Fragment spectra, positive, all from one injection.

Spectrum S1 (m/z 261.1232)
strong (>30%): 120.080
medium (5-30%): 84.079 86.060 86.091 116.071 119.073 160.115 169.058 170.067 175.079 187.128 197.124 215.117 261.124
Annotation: Likely formula C14H16N2O3 ([M+H]+, ion C14H17N2O3+). RT 138 s.
Possible structures for C14H16N2O3 [M+H]+ (probability): cyclo(Phe-4-Hyp), O=C1C(Cc2ccccc2)N=C(O)C2CC(O)CN12 14% | cyclo(-L-Phe-D-6-Hyp), O=C1C(Cc2ccccc2)N=C(O)C2(O)CCCN12 3% | something else 83%
Fragment ions: 261.124: precursor | 215.117: C13H15N2O+ | 120.080: C8H10N+ | 119.073: C8H9N+• | 116.071: C5H10NO2+ | 86.060: C4H8NO+

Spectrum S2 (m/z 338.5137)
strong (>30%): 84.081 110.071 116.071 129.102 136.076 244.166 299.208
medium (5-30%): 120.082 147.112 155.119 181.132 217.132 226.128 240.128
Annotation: By mass alone: 136.076 C8H10NO+, 120.082 C8H10N+, 116.071 C5H10NO2+, 84.081 C5H10N+. Possible markers: 136.076 (tyrosine immonium), 120.082 (phenylalanine immonium), 84.081 (lysine or pipecolate immonium). RT 138 s.

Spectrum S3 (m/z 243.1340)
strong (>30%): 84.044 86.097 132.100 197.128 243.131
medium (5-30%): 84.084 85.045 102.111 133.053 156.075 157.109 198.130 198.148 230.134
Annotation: Neutral losses: CH2O2 to 197.128. By mass alone: 86.097 C5H12N+. Possible markers: 86.097 (leucine or isoleucine immonium). RT 138 s.

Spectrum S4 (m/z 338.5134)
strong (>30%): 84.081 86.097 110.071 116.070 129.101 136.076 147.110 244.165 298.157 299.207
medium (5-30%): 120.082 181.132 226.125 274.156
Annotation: By mass alone: 116.070 C5H10NO2+, 86.097 C5H12N+, 84.081 C5H10N+. Possible markers: 86.097 (leucine or isoleucine immonium), 84.081 (lysine or pipecolate immonium). RT 139 s.

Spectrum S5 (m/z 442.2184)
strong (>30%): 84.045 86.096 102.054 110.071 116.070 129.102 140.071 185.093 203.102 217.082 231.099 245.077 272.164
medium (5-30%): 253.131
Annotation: By mass alone: 116.070 C5H10NO2+, 102.054 C4H8NO2+, 86.096 C5H12N+, 84.045 C4H6NO+. Possible markers: 86.096 (leucine or isoleucine immonium), 84.045 (glutamate or glutamine fragment). Candidate ion formulas, none certain: C20H32N3O8+, score 0.11. RT 139 s.

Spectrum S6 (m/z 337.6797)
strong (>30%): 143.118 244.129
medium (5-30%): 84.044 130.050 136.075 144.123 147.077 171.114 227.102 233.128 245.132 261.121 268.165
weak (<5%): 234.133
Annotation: By mass alone: 130.050 C5H8NO3+, 84.044 C4H6NO+. RT 140 s.

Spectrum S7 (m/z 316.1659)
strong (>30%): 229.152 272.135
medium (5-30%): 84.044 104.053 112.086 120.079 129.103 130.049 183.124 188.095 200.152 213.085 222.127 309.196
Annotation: By mass alone: 129.103 C6H13N2O+, 84.044 C4H6NO+. Possible markers: 84.044 (glutamate or glutamine fragment). RT 141 s.

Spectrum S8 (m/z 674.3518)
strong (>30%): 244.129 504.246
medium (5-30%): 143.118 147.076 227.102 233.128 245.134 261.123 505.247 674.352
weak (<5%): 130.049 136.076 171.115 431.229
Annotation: [M+H]+ of C32H47N7O9; a weak lead is CC(N)C(=O)NC(C(=O)N1CCCC1C(=O)NC(Cc1ccc(O)cc1)C(=O)N1CCCC1C(=O)NC(CCC(N)=O)C(=O)O)C(C)C or something close to it. RT 141 s.
Possible structures for C32H47N7O9 [M+H]+ (probability): CC(N)C(=O)NC(C(=O)N1CCCC1C(=O)NC(Cc1ccc(O)cc1)C(=O)N1CCCC1C(=O)NC(CCC(N)=O)C(=O)O)C(C)C 51% | something else 49%
Fragment ions: 674.352: precursor | 261.123: C14H17N2O3+ | 233.128: C13H17N2O2+ | 147.076: C5H11N2O3+ | 143.118: C7H15N2O+ | 136.076: C8H10NO+

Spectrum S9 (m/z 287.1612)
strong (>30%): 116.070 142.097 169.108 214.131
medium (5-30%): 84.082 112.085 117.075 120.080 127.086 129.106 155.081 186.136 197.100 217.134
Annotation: By mass alone: 116.070 C5H10NO2+, 84.082 C5H10N+. RT 142 s.

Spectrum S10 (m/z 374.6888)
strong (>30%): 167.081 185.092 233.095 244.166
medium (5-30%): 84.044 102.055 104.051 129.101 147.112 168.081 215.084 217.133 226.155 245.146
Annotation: By mass alone: 147.112 C6H15N2O2+, 102.055 C4H8NO2+. RT 146 s.

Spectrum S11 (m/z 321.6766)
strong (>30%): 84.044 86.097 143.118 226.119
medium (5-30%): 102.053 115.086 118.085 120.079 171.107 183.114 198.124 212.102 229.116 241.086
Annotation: By mass alone: 115.086 C5H11N2O+, 86.097 C5H12N+, 84.044 C4H6NO+. Possible markers: 86.097 (leucine or isoleucine immonium), 84.044 (glutamate or glutamine fragment). RT 146 s.

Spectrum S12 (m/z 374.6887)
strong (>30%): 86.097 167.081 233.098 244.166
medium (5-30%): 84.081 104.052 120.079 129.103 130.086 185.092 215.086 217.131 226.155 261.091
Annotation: By mass alone: 129.103 C6H13N2O+, 86.097 C5H12N+, 84.081 C5H10N+. Possible markers: 86.097 (leucine or isoleucine immonium). RT 147 s.

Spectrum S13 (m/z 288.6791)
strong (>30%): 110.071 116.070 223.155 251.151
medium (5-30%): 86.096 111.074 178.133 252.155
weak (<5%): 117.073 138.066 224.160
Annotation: By mass alone: 86.096 C5H12N+. Possible markers: 86.096 (leucine or isoleucine immonium). RT 150 s.

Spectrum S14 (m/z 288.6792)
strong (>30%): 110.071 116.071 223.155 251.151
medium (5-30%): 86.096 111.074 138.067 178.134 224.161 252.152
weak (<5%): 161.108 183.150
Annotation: By mass alone: 86.096 C5H12N+. Possible markers: 86.096 (leucine or isoleucine immonium). RT 151 s.

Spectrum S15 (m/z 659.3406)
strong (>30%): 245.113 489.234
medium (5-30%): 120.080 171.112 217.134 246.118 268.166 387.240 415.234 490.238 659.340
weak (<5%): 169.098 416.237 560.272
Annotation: [M+H]+ of C32H46N6O9; probably CC(NC(=O)C(N)C(C)C)C(=O)N1CCCC1C(=O)NC(Cc1ccccc1)C(=O)N1CCCC1C(=O)NC(CCC(=O)O)C(=O)O or a near isomer. Class: Carboxylic acids and derivatives. RT 152 s.
Possible structures for C32H46N6O9 [M+H]+ (probability): CC(NC(=O)C(N)C(C)C)C(=O)N1CCCC1C(=O)NC(Cc1ccccc1)C(=O)N1CCCC1C(=O)NC(CCC(=O)O)C(=O)O 79% | something else 21%
Fragment ions: 659.340: precursor | 560.272: C27H38N5O8+ | 268.166: C13H22N3O3+ | 217.134: C13H17N2O+ | 171.112: C8H15N2O2+ | 169.098: C8H13N2O2+ | 120.080: C8H10N+

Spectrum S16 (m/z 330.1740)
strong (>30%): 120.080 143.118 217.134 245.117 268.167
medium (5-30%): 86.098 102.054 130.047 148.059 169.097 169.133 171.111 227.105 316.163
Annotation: By mass alone: 120.080 C8H10N+, 102.054 C4H8NO2+. Possible markers: 120.080 (phenylalanine immonium). RT 152 s.

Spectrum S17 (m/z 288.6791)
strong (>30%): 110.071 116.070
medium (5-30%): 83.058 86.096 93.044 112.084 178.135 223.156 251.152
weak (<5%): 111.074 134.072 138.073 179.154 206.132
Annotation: By mass alone: 86.096 C5H12N+. Possible markers: 86.096 (leucine or isoleucine immonium). RT 153 s.

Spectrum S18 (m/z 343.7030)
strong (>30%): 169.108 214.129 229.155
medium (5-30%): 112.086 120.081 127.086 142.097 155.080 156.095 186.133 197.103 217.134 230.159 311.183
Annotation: By mass alone: 120.081 C8H10N+. RT 154 s.

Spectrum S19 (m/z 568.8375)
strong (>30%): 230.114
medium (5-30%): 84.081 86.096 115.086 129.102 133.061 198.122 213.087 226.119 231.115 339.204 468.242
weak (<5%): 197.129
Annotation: By mass alone: 115.086 C5H11N2O+, 86.096 C5H12N+, 84.081 C5H10N+. RT 154 s.

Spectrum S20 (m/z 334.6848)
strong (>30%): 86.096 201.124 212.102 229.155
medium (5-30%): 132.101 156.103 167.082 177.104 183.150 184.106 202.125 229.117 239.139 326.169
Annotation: By mass alone: 86.096 C5H12N+. Possible markers: 86.096 (leucine or isoleucine immonium). RT 154 s.

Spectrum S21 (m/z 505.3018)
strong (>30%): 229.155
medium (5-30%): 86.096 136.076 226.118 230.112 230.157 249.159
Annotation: Best ion formula, uncertain: C26H41N4O6+. RT 157 s.
Fragment ions: 249.159: C14H21N2O2+ | 230.112: C9H16N3O4+ | 229.155: C11H21N2O3+ | 226.118: C10H16N3O3+ | 136.076: C8H10NO+ | 86.096: C5H12N+

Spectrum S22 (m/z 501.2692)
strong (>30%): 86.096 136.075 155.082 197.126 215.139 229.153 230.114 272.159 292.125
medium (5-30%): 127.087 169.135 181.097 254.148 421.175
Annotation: By mass alone: 86.096 C5H12N+. Possible markers: 86.096 (leucine or isoleucine immonium). RT 158 s.

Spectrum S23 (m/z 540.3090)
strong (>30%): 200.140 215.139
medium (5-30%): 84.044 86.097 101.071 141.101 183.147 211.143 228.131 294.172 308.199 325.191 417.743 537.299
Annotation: By mass alone: 101.071 C4H9N2O+, 86.097 C5H12N+, 84.044 C4H6NO+. Possible markers: 86.097 (leucine or isoleucine immonium). RT 159 s.

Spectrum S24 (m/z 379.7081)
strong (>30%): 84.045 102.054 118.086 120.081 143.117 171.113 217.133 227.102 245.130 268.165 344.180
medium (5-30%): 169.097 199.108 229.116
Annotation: By mass alone: 120.081 C8H10N+, 118.086 C5H12NO2+, 102.054 C4H8NO2+, 84.045 C4H6NO+. Possible markers: 120.081 (phenylalanine immonium), 84.045 (glutamate or glutamine fragment). RT 160 s.

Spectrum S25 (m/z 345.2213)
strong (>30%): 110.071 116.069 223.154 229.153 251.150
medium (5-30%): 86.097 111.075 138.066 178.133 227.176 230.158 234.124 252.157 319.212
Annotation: Likely magnesium adduct ion: MgC13H34N2O5Na+. RT 161 s.

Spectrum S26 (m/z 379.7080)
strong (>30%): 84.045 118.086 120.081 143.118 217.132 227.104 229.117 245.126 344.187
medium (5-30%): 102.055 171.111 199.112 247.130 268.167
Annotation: By mass alone: 143.118 C7H15N2O+, 120.081 C8H10N+, 118.086 C5H12NO2+, 102.055 C4H8NO2+, 84.045 C4H6NO+. Possible markers: 120.081 (phenylalanine immonium), 84.045 (glutamate or glutamine fragment). RT 161 s.

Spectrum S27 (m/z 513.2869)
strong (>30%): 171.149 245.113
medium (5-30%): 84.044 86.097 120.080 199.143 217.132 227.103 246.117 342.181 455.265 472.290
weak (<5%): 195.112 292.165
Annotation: By mass alone: 86.097 C5H12N+, 84.044 C4H6NO+. RT 164 s.

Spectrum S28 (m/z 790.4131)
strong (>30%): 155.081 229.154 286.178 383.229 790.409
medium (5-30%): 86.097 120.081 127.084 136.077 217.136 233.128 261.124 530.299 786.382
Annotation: [M+H]+ of C41H55N7O9; probably CCC(C)C(NC(=O)C1CCCN1C(=O)CNC(=O)C1CCCN1C(=O)C(Cc1ccccc1)NC(=O)C1CCCN1C(=O)C(N)Cc1ccc(O)cc1)C(=O)O or a near isomer. RT 165 s.
Possible structures for C41H55N7O9 [M+H]+ (probability): CCC(C)C(NC(=O)C1CCCN1C(=O)CNC(=O)C1CCCN1C(=O)C(Cc1ccccc1)NC(=O)C1CCCN1C(=O)C(N)Cc1ccc(O)cc1)C(=O)O 70% | something else 30%
Fragment ions: 790.409: precursor | 261.124: C14H17N2O3+ | 233.128: C13H17N2O2+ | 229.154: C11H21N2O3+ | 155.081: C7H11N2O2+ | 120.081: C8H10N+ | 86.097: C5H12N+

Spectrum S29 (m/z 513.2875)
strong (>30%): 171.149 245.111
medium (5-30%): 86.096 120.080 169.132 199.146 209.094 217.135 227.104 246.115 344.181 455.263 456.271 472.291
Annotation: By mass alone: 86.096 C5H12N+. Possible markers: 86.096 (leucine or isoleucine immonium). RT 166 s.

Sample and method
Species named by the depositors: Homo sapiens
Acquired on: maXis
Setting: aerobic
Strain: Staphylococcus epidermidis NIHLM015
Medium: brain heart infusion broth
Material: culture supernatant
Method: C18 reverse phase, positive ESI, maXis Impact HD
Extract: SPE, 100% methanol elution
Project: HMP cultures full set
Tags: bacteria, cultures, gut
Accession: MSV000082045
